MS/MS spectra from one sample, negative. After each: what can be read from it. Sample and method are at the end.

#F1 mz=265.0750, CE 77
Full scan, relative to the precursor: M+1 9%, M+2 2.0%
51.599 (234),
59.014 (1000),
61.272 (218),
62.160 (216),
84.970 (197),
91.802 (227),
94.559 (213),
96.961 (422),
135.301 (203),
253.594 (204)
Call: Ion C10H17O6S-, likely [M-H]- of C10H18O6S; structure open. Much of the strong signal is not assigned to this ion. Observed at 17.4 min.

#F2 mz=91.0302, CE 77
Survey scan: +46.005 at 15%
40.568 (202),
50.004 (373) [C3N- loss of C2H3N],
91.031 (1000) [C5H3N2- (precursor)]
Call: Ion C5H3N2-, likely [M-H]- of C5H4N2; structure open. This scan alone may not settle the call. Observed at 17.4 min.
Chance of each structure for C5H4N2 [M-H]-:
Pyrrole-2-carbonitrile, N#Cc1ccc[nH]1, p=39%
1H-pyrrole-3-carbonitrile, N#Cc1cc[nH]c1, p=7%
something else, p=54%

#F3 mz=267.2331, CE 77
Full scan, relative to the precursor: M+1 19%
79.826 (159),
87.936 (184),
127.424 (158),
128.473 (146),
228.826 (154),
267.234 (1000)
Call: Ion formula probably C17H31O2-. This scan alone may not settle the call. Observed at 17.4 min.

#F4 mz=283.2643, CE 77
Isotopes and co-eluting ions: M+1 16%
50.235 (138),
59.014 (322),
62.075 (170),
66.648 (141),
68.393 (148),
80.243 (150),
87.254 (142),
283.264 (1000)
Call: Ion formula C18H35O2-; adduct and structure open. This scan alone may not settle the call. Observed at 17.4 min.

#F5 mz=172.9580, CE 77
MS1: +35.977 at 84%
76.970 (255) [CHO2S- loss of CH4O3S],
136.937 (34),
154.948 (1000) [C2H3O4S2- loss of H2O],
172.958 (60) [C2H5O5S2- (precursor)]
Call: Ion formula probably C2H5O5S2-. Another ion of the same compound would help confirm this. Observed at 17.4 min.

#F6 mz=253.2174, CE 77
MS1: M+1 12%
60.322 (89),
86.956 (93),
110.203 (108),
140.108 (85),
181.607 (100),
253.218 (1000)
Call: Ion formula C16H29O2-; adduct and structure open. This scan alone may not settle the call. Observed at 17.4 min.

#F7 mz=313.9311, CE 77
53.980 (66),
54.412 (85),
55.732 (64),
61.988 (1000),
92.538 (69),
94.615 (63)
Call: Reads as inorganic or metal-containing ion. This scan alone may not settle the call. Observed at 17.4 min.

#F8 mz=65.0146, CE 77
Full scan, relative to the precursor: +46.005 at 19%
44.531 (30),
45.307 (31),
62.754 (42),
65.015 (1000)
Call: Ion formula probably C3HN2-. This scan alone may not settle the call. Observed at 17.4 min.

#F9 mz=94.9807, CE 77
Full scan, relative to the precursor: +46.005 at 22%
40.225 (67),
63.881 (66),
75.477 (55),
76.970 (1000) [CHO2S- loss of H2O],
94.981 (535) [CH3O3S- (precursor)]
Call: Ion CH3O3S-, likely [M-H]- of CH4O3S; structure open. This scan alone may not settle the call. Observed at 17.4 min.
Chance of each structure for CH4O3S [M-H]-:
Methanesulfonic acid, CS(=O)(=O)O, p=29%
C=S(=O)(O)O, p=5%
hydroxymethanesulfinic acid, O=S(O)CO, p=3%
something else, p=63%

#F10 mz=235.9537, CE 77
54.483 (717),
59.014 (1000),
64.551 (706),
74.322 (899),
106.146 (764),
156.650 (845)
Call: Reads as inorganic or metal-containing ion. This scan alone may not settle the call. Observed at 17.4 min.

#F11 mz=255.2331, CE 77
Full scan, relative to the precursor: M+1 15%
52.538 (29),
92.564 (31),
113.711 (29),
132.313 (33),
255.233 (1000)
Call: Ion formula C16H31O2-; adduct and structure open. This scan alone may not settle the call. Observed at 17.4 min.

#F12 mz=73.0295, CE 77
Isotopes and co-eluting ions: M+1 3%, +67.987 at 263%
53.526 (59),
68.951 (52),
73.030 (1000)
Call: Ion formula probably C3H5O2-. This scan alone may not settle the call. Observed at 17.4 min.

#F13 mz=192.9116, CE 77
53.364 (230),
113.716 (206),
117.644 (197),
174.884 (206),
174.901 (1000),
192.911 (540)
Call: Reads as inorganic or metal-containing ion. This scan alone may not settle the call. Observed at 17.4 min.

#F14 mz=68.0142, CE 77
50.004 (573) [C3N- loss of H2O],
58.606 (78),
68.014 (1000) [C3H2NO- (precursor)]
Call: Ion C3H2NO-, likely [M-H]- of C3H3NO; structure open. This scan alone may not settle the call. Observed at 17.4 min.

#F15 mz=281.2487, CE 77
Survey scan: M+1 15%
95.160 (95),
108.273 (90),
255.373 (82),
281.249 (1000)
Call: Ion formula C18H33O2-; adduct and structure open. This scan alone may not settle the call. Observed at 17.4 min.

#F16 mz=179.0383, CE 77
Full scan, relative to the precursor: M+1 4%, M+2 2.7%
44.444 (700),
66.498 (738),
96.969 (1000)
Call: Ion formula probably C6H11O4S-. This scan alone may not settle the call. Much of the strong signal is not assigned to this ion. Observed at 17.4 min.

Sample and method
Organism: Escherichia coli
Instrument: Thermo Orbitrap Exploris 240
Sample: dose: 4x MIC; strain: clinical isolate; time: 2 h; material: bacterial cell pellet; treatment: 4MIC CZA - 0MIC TGC; timepoint: 2h
Study: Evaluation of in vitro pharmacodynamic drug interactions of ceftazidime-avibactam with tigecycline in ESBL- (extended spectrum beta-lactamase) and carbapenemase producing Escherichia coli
